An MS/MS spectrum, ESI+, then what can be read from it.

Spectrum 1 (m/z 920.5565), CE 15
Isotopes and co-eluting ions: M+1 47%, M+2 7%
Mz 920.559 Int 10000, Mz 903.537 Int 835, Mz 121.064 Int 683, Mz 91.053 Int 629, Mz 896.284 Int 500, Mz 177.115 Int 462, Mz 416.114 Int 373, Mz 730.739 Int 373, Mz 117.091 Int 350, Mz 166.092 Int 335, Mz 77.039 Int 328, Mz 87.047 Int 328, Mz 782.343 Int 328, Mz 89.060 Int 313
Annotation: Fragments with one fitting formula: 89.060 C4H9O2+. Commonly read as 89.060 (polyethylene glycol unit), though other structures fit. Observed at 17.3 min.

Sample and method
MS platform: Waters SYNAPT G2-S
